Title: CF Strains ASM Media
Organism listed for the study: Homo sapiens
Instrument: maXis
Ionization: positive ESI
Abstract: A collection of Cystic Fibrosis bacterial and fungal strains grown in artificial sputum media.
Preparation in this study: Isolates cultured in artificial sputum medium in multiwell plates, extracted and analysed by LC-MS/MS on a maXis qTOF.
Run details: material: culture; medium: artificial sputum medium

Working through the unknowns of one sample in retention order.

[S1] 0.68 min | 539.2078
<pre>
• [455.0933]=75
• [374.1172]=90
• [354.1253]=67
• [320.1269]=77
• [319.1179]=121
• [318.1182]=516 C13H20NO8+
• [286.0894]=78
• [280.1725]=79
• [244.0464]=68 C9H10NO7+
• [229.0862]=74 C14H13O3+
• [228.0874]=348 C10H14NO5+
• [216.0865]=385 C9H14NO5+
• [213.0973]=73 C7H17O7+
• [200.9909]=79
• [188.0704]=146 C11H10NO2+
• [186.0757]=181 C8H12NO4+
• [178.0098]=73
• [169.0646]=69 C12H9O+
• [168.0648]=999 C8H10NO3+
• [158.0836]=83
• [152.0570]=130
• [150.0522]=72
• [146.0571]=122
• [139.0560]=94
• [138.0533]=439
• [137.0621]=84
• [136.0596]=163 C4H10NO4+
• [131.0795]=68
• [127.0562]=174
• [126.0537]=703 C6H8NO2+
• [112.0489]=213
• [108.0436]=321 C6H6NO+
• [99.0587]=85
• [98.0571]=114
• [96.0430]=93
• [84.0393]=145
</pre>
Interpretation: [M+H]+ of C21H34N2O14; probably (DAG)(NAM)-None, CC(=O)NC1C(OC2C(CO)OC(O)C(NC(C)=O)C2OC(C)C(=O)O)OC(COC(C)=O)C(O)C1O or a near isomer. Estimated probability 0.81.

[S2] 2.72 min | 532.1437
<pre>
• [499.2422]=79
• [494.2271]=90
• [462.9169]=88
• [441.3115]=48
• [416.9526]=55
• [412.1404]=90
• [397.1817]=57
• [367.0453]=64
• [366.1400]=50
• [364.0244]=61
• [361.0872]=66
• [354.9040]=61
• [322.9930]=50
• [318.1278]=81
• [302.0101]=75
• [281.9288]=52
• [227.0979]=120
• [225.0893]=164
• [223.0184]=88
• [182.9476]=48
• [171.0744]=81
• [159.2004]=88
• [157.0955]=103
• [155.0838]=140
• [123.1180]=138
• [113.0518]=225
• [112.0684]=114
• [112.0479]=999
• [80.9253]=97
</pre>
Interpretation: Tentative composition C19H27N5O11P+.

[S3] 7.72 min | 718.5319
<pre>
• [678.9967]=98
• [677.9611]=132
• [666.4681]=116
• [655.4398]=105
• [582.7114]=110
• [580.4680]=110
• [578.5164]=224 C36H68NO4+
• [577.7365]=116
• [577.5182]=266 C37H69O4+
• [576.5052]=125
• [575.5150]=150 C34H72O4P+
• [553.3172]=145
• [492.1474]=165
• [458.0578]=118
• [457.1351]=139
• [424.2331]=121
• [419.1551]=145
• [406.2932]=96
• [401.3081]=114
• [380.3484]=148
• [349.2789]=161
• [317.3160]=127
• [313.2992]=145
• [309.3044]=114
• [298.2664]=125
• [265.2435]=114
• [240.2232]=114
• [236.0330]=148
• [216.9624]=98
• [184.0722]=999 C5H15NO4P+
• [163.1446]=255
• [135.1163]=107 C10H15+
• [121.1057]=217
• [109.1026]=150 C8H13+
• [95.0830]=110
• [83.0854]=94 C6H11+
</pre>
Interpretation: Tentative composition C39H77NO8P+. This scan alone may not settle the call. Estimated probability 0.89.

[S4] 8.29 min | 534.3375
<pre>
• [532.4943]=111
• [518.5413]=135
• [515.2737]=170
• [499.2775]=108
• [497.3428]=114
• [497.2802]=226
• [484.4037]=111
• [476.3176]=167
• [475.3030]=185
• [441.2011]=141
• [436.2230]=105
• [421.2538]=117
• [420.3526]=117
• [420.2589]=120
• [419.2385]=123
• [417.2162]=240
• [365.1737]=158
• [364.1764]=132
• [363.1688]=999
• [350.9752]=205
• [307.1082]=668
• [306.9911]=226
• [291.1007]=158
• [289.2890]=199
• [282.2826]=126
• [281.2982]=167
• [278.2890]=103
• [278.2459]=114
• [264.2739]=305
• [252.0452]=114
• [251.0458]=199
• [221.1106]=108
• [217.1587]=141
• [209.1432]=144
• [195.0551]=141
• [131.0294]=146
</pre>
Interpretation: Tentative composition C30H49NO5P+. This scan alone may not settle the call.

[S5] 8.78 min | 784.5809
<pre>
• [784.5812]=71 C44H83NO8P+ precursor
• [782.6518]=42
• [781.6233]=72
• [725.5045]=44
• [690.6804]=54
• [668.9492]=43
• [647.5401]=41 C37H76O6P+
• [598.5329]=52
• [597.4880]=51 C32H70O7P+
• [580.5351]=44
• [354.3011]=57 C21H40NO3+
• [310.0041]=43
• [215.1654]=41 C12H23O3+
• [187.0979]=51 C9H15O4+
• [186.0736]=49
• [185.0763]=79
• [184.0727]=999 C5H15NO4P+
• [160.9810]=41
• [138.1316]=46
• [124.9969]=65
• [119.0863]=44 C9H11+
• [117.0903]=42 C6H13O2+
• [98.9801]=103
• [70.0095]=51
</pre>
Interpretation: C44H83NO8P+; most likely C44H82NO8P as [M+H]+. No structure assigned. Class: Glycerophospholipids. Estimated probability 0.81.

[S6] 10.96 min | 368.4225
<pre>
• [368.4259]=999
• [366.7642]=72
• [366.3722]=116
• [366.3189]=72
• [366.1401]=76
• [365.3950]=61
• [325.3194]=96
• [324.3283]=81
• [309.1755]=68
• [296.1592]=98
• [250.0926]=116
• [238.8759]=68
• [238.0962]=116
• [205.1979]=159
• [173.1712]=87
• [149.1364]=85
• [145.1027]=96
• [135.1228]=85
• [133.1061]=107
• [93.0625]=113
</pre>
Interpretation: Tentative composition C25H54N+. This scan alone may not settle the call.
